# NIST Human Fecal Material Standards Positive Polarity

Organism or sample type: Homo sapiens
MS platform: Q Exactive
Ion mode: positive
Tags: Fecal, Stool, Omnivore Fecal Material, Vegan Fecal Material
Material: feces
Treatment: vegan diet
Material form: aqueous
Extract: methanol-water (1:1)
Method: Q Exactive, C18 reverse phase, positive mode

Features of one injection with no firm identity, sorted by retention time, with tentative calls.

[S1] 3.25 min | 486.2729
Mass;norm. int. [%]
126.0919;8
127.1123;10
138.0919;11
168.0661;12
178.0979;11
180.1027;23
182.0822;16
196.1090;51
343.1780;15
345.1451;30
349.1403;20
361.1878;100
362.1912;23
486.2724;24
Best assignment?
Fragments with one fitting formula: 168.0661 C8H10NO3+, 138.0919 C8H12NO+, 127.1123 C8H15O+, 126.0919 C7H12NO+. No confident formula. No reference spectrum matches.

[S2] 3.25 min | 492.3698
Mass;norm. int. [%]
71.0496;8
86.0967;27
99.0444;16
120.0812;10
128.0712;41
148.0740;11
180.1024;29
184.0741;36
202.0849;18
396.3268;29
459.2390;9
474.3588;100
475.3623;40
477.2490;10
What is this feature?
Neutral losses: H2O to 474.3588. Fragments with one fitting formula: 128.0712 C6H10NO2+, 120.0812 C8H10N+, 99.0444 C5H7O2+, 86.0967 C5H12N+, 71.0496 C4H7O+. No confident formula. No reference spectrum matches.

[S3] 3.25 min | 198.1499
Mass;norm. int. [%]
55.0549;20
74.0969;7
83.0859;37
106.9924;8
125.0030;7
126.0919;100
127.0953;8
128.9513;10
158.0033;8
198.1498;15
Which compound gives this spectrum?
Ion formula probably C11H20NO2+.
Peak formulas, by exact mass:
- 55.0549 = C4H7+
- 74.0969 = C4H12N+
- 83.0859 = C6H11+
- 126.0919 = C7H12NO+ (C4H8O lost)
- 198.1498 = precursor

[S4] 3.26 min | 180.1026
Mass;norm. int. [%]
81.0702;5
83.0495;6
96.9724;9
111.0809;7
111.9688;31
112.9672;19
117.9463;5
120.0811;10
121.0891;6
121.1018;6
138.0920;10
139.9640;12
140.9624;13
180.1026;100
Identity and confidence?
Ion formula probably C10H14NO2+. Possibly formed in the source.

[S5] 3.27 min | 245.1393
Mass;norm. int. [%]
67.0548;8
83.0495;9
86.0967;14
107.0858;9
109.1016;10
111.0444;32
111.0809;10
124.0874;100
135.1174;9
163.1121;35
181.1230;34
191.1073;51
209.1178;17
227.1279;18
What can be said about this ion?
Neutral losses: H2O to 227.1279, 2 H2O to 209.1178, 3 H2O to 191.1073, CH2O2 + H2O to 181.1230. Fragments with one fitting formula: 135.1174 C10H15+, 124.0874 C6H10N3+, 111.0809 C7H11O+, 111.0444 C6H7O2+, 109.1016 C8H13+, 107.0858 C8H11+, 86.0967 C5H12N+, 83.0495 C5H7O+, 67.0548 C5H7+. No confident formula. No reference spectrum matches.

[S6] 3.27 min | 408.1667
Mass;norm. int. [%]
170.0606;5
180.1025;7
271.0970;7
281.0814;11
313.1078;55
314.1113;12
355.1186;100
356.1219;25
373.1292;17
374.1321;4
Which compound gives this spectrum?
[M+NH4]+ of C20H22O8; best candidate, uncertain: COc1cc(CCC(=O)O)cc(-c2cc(CCC(=O)O)cc(OC)c2O)c1O.
Peak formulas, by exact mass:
- 170.0606 = C11H8NO+
- 180.1025 = C10H14NO2+
- 271.0970 = C16H15O4+
- 281.0814 = C17H13O4+
- 313.1078 = C18H17O5+ (C2H9NO3 lost)
- 355.1186 = C20H19O6+ (2 H2O + NH3 lost)
- 373.1292 = C20H21O7+ (H2O + NH3 lost)
Structure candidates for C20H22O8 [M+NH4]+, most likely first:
- COc1cc(CCC(=O)O)cc(-c2cc(CCC(=O)O)cc(OC)c2O)c1O 0.64
- something else 0.36

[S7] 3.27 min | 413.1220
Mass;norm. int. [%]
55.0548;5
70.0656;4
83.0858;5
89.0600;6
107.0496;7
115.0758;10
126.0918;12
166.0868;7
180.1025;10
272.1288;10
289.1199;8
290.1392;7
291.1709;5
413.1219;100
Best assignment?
Fragments with one fitting formula: 166.0868 C9H12NO2+, 126.0918 C7H12NO+, 115.0758 C6H11O2+, 107.0496 C7H7O+, 89.0600 C4H9O2+, 83.0858 C6H11+, 70.0656 C4H8N+, 55.0548 C4H7+. No confident formula. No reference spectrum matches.

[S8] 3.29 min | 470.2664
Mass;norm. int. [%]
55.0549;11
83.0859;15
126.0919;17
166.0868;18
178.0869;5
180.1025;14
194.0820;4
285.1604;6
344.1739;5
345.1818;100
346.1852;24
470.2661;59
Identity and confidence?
Ion formula probably C26H36N3O5+. Possibly formed in the source.
Peak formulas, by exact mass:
- 55.0549 = C4H7+
- 83.0859 = C6H11+
- 126.0919 = C7H12NO+
- 166.0868 = C9H12NO2+
- 178.0869 = C10H12NO2+
- 180.1025 = C10H14NO2+
- 194.0820 = C10H12NO3+
- 285.1604 = C17H21N2O2+
- 345.1818 = C19H25N2O4+
- 470.2661 = precursor

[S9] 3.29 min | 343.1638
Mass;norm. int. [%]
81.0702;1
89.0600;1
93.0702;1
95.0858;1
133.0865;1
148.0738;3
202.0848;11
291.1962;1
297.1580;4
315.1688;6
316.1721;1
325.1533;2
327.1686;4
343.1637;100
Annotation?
Likely formula C17H24N2O4 ([M+Na]+, ion C17H24N2NaO4+). Likely class: Carboxylic acids and derivatives.
Peak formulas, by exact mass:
- 81.0702 = C6H9+
- 93.0702 = C7H9+
- 95.0858 = C7H11+
- 148.0738 = C7H11NNaO+
- 202.0848 = C10H13NNaO2+
- 297.1580 = C16H22N2NaO2+ (CH2O2 lost)
- 315.1688 = C16H24N2NaO3+ (CO lost)
- 325.1533 = C17H22N2NaO3+ (H2O lost)
- 343.1637 = precursor
Structure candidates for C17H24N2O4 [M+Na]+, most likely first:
- COC(=O)C(Cc1ccccc1)NC(=O)C(CC(C)C)NC=O 0.25
- 5-formamido-6-oxo-6-(4-phenylbutylamino)hexanoic acid, O=CNC(CCCC(=O)O)C(=O)NCCCCc1ccccc1 0.03
- something else 0.72

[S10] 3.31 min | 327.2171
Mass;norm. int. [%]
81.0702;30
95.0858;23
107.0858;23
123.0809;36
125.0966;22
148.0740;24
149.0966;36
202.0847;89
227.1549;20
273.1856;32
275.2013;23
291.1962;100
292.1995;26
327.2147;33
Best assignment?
Likely formula C18H30O5 ([M+H]+, ion C18H31O5+).
Peak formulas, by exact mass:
- 81.0702 = C6H9+
- 95.0858 = C7H11+
- 107.0858 = C8H11+
- 123.0809 = C8H11O+
- 125.0966 = C8H13O+
- 149.0966 = C10H13O+
- 273.1856 = C18H25O2+ (3 H2O lost)
- 291.1962 = C18H27O3+ (2 H2O lost)
- 327.2147 = precursor

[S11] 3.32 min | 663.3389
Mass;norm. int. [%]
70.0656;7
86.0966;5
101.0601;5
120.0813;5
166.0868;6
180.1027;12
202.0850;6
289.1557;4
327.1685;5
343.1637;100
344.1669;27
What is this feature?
Likely formula C17H24N2O4 ([2M+Na]+, ion C34H48N4NaO8+). Another ion of the same compound would help confirm this.
Peak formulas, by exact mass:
- 70.0656 = C4H8N+
- 86.0966 = C5H12N+
- 101.0601 = C5H9O2+
- 120.0813 = C8H10N+
- 166.0868 = C9H12NO2+
- 180.1027 = C10H14NO2+
- 202.0850 = C10H13NNaO2+
- 289.1557 = C16H21N2O3+
- 343.1637 = C17H24N2NaO4+

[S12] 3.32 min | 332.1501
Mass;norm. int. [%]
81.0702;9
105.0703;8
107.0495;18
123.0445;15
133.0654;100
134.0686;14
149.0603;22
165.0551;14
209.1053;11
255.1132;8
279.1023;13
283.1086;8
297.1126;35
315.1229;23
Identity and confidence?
Likely formula C18H18O5 ([M+NH4]+, ion C18H22NO5+). Likely class: Furanoid lignans.
Peak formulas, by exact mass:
- 81.0702 = C6H9+
- 105.0703 = C8H9+
- 107.0495 = C7H7O+
- 123.0445 = C7H7O2+
- 133.0654 = C9H9O+
- 149.0603 = C9H9O2+
- 165.0551 = C9H9O3+
- 209.1053 = C11H15NO3+•
- 279.1023 = C18H15O3+ (2 H2O + NH3 lost)
- 297.1126 = C18H17O4+ (H2O + NH3 lost)
- 315.1229 = C18H19O5+ (NH3 lost)
Structure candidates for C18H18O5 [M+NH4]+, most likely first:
- 5-Hydroxyenterolactone, O=C1OCC(Cc2cccc(O)c2)C1Cc1cc(O)cc(O)c1 0.16
- 4-Hydroxyenterolactone, O=C1OCC(Cc2cccc(O)c2)C1Cc1ccc(O)c(O)c1 0.09
- 2-Hydroxyenterolactone, O=C1OCC(Cc2cccc(O)c2)C1Cc1cccc(O)c1O 0.04
- something else 0.71

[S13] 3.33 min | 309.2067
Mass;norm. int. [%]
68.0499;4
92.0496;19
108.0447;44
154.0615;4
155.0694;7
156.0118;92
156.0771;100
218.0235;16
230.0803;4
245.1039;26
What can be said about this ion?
Ion formula C18H29O4+; adduct and structure open. This scan alone may not settle the call. Much of the strong signal is not assigned to this ion.

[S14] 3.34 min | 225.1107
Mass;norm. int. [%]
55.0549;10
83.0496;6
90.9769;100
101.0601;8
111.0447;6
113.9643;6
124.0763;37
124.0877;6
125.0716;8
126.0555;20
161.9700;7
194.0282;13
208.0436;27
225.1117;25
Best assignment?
Fragments with one fitting formula: 124.0877 C6H10N3+, 101.0601 C5H9O2+, 83.0496 C5H7O+, 55.0549 C4H7+. No confident formula. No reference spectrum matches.

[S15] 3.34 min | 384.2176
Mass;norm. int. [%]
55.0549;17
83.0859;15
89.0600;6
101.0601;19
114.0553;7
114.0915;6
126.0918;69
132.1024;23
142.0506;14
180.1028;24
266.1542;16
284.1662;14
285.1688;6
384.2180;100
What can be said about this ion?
Ion formula probably C23H30NO4+.
Peak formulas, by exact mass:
- 55.0549 = C4H7+
- 83.0859 = C6H11+
- 101.0601 = C5H9O2+
- 114.0553 = C5H8NO2+
- 114.0915 = C6H12NO+
- 126.0918 = C7H12NO+
- 132.1024 = C6H14NO2+
- 142.0506 = C6H8NO3+
- 180.1028 = C10H14NO2+
- 266.1542 = C18H20NO+
- 284.1662 = C18H22NO2+
- 384.2180 = precursor

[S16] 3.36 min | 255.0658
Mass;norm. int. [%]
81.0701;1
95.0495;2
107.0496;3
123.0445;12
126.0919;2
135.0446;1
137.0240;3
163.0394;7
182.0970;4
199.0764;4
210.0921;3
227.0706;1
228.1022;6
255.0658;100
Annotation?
[M+H]+ of C15H10O4; a weak lead is Hispidol, O=C1C(=Cc2ccc(O)cc2)Oc2cc(O)ccc21 or something close to it.
Peak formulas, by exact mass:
- 107.0496 = C7H7O+
- 123.0445 = C7H7O2+
- 135.0446 = C8H7O2+
- 137.0240 = C7H5O3+
- 163.0394 = C9H7O3+ (C6H4O lost)
- 199.0764 = C13H11O2+ (C2O2 lost)
- 227.0706 = C14H11O3+ (CO lost)
- 255.0658 = precursor
Structure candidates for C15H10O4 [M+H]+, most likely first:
- Hispidol, O=C1C(=Cc2ccc(O)cc2)Oc2cc(O)ccc21 0.15
- Daidzein, O=c1c(-c2ccc(O)cc2)coc2cc(O)ccc12 0.03
- something else 0.82

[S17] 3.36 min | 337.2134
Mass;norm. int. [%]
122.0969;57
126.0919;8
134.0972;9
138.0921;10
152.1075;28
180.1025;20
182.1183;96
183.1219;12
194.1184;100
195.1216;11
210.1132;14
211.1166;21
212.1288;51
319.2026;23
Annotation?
Likely formula C18H28N2O4 ([M+H]+, ion C18H29N2O4+). This scan alone may not settle the call.
Peak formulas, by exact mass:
- 122.0969 = C8H12N+
- 126.0919 = C7H12NO+
- 134.0972 = C9H12N+
- 138.0921 = C8H12NO+
- 152.1075 = C9H14NO+
- 180.1025 = C10H14NO2+
- 182.1183 = C10H16NO2+
- 194.1184 = C11H16NO2+
- 210.1132 = C11H16NO3+
- 212.1288 = C11H18NO3+
- 319.2026 = C18H27N2O3+ (H2O lost)

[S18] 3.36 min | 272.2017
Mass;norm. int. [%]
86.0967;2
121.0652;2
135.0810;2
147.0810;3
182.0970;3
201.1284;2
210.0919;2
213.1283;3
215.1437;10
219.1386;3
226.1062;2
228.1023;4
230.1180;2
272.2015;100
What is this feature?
[M+H]+ of C18H25NO; probably Dextromethorphan, COc1ccc2c(c1)C13CCCCC1C(C2)N(C)CC3 or a near isomer.
Peak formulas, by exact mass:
- 86.0967 = C5H12N+
- 121.0652 = C8H9O+
- 135.0810 = C9H11O+
- 147.0810 = C10H11O+
- 201.1284 = C14H17O+ (C4H9N lost)
- 213.1283 = C15H17O+ (C3H9N lost)
- 215.1437 = C15H19O+ (C3H7N lost)
- 272.2015 = precursor
Structure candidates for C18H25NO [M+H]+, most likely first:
- Dextromethorphan, COc1ccc2c(c1)C13CCCCC1C(C2)N(C)CC3 0.34
- COc1ccc2c(c1)CC1N(C)CCC13CCCCC23 0.04
- CC1CCCC23CCN(C)C(Cc4ccc(O)cc42)C13 0.03
- something else 0.59

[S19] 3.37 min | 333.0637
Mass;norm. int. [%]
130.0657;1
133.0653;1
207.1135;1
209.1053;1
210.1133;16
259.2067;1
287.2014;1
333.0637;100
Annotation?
Ion formula probably C12H14N4NaO4S+. This scan alone may not settle the call.

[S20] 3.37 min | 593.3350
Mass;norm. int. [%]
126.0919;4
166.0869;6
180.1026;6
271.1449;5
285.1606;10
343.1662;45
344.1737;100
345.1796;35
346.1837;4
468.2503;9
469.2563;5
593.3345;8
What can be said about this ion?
Likely formula C33H44N4O6 ([M+H]+, ion C33H45N4O6+).
Peak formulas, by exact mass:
- 126.0919 = C7H12NO+
- 166.0869 = C9H12NO2+
- 180.1026 = C10H14NO2+
- 271.1449 = C16H19N2O2+
- 285.1606 = C17H21N2O2+
- 343.1662 = C19H23N2O4+
- 344.1737 = C19H24N2O4+•
- 468.2503 = C26H34N3O5+
- 593.3345 = precursor
Structure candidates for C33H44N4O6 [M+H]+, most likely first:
- CCC1=C(C)C(Cc2[nH]c(C=C3N=C(CC4NC(=O)C(C)C4CC)C(C)=C3CCC(=O)O)c(CCC(=O)O)c2C)NC1=O (in silico) 0.16
- something else 0.84

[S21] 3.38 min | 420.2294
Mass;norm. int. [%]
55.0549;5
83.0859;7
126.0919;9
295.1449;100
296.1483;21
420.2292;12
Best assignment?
Likely formula C25H29N3O3 ([M+H]+, ion C25H30N3O3+).
Peak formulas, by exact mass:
- 55.0549 = C4H7+
- 83.0859 = C6H11+
- 126.0919 = C7H12NO+
- 295.1449 = C18H19N2O2+
- 420.2292 = precursor

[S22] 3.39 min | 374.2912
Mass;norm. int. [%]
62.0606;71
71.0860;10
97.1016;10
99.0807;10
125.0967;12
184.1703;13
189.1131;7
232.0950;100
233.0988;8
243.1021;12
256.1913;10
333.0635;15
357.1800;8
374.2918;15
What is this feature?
Ion formula probably C20H40NO5+.
Peak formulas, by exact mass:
- 62.0606 = C2H8NO+
- 71.0860 = C5H11+
- 97.1016 = C7H13+
- 99.0807 = C6H11O+
- 125.0967 = C8H13O+
- 184.1703 = C11H22NO+
- 189.1131 = C9H17O4+
- 256.1913 = C14H26NO3+
- 374.2918 = precursor

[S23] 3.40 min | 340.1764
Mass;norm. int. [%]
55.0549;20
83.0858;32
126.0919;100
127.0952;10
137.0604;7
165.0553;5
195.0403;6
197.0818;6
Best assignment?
Ion formula probably C17H26NO6+.
Peak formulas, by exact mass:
- 55.0549 = C4H7+
- 83.0858 = C6H11+
- 126.0919 = C7H12NO+
- 137.0604 = C8H9O2+
- 165.0553 = C9H9O3+
- 197.0818 = C10H13O4+

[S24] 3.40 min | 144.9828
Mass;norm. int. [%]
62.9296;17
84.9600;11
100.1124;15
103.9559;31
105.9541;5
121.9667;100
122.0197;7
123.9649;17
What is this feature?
Likely inorganic or metal-containing ion.

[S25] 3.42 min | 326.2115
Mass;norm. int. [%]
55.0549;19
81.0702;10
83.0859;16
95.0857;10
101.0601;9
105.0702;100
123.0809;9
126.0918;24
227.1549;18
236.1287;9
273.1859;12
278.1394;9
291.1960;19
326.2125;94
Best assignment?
Likely formula C21H27NO2 ([M+H]+, ion C21H28NO2+). This scan alone may not settle the call.
Peak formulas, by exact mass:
- 55.0549 = C4H7+
- 81.0702 = C6H9+
- 83.0859 = C6H11+
- 95.0857 = C7H11+
- 101.0601 = C5H9O2+
- 105.0702 = C8H9+
- 123.0809 = C8H11O+
- 126.0918 = C7H12NO+
- 273.1859 = C18H25O2+ (C3H3N lost)
- 326.2125 = precursor

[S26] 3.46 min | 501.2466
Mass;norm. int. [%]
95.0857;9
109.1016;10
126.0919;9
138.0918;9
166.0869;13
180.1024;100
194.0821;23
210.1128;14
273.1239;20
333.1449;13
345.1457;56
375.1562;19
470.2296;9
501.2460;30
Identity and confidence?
Ion formula probably C26H38NaO8+. Another ion of the same compound would help confirm this. Much of the strong signal is not assigned to this ion.

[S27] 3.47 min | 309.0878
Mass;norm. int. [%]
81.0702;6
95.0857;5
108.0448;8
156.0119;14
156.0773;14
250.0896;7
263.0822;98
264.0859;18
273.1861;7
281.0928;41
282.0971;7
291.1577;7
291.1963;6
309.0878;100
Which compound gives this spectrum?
Likely Flazin, O=C(O)c1cc2c([nH]c3ccccc32)c(-c2ccc(CO)o2)n1 (C17H12N2O4, [M+H]+).
Peak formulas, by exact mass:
- 108.0448 = C6H6NO+
- 263.0822 = C16H11N2O2+ (CH2O2 lost)
- 281.0928 = C16H13N2O3+ (CO lost)
- 309.0878 = precursor
Structure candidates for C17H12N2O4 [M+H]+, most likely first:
- Flazin, O=C(O)c1cc2c([nH]c3ccccc32)c(-c2ccc(CO)o2)n1 0.77
- something else 0.23

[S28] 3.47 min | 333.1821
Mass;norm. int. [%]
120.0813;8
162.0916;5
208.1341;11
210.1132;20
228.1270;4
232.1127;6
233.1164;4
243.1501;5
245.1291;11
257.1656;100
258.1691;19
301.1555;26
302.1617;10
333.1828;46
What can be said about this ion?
Likely formula C18H24N2O4 ([M+H]+, ion C18H25N2O4+). This scan alone may not settle the call.
Peak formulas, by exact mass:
- 120.0813 = C8H10N+
- 162.0916 = C10H12NO+
- 208.1341 = C12H18NO2+
- 210.1132 = C11H16NO3+
- 232.1127 = C17H14N+
- 243.1501 = C15H19N2O+ (C3H6O3 lost)
- 245.1291 = C14H17N2O2+ (C4H8O2 lost)
- 257.1656 = C16H21N2O+ (C2H4O3 lost)
- 301.1555 = C17H21N2O3+ (CH4O lost)
- 333.1828 = precursor

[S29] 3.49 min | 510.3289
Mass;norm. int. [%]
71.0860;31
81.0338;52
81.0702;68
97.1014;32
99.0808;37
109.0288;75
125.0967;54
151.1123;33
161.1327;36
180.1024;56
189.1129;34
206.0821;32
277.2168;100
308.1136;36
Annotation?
Ion formula probably C24H48NO10+. This scan alone may not settle the call.
Peak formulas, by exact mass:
- 71.0860 = C5H11+
- 81.0338 = C5H5O+
- 81.0702 = C6H9+
- 97.1014 = C7H13+
- 99.0808 = C6H11O+
- 109.0288 = C6H5O2+
- 125.0967 = C8H13O+
- 151.1123 = C10H15O+
- 161.1327 = C12H17+
- 180.1024 = C10H14NO2+
- 189.1129 = C9H17O4+
- 206.0821 = C11H12NO3+
- 277.2168 = C18H29O2+
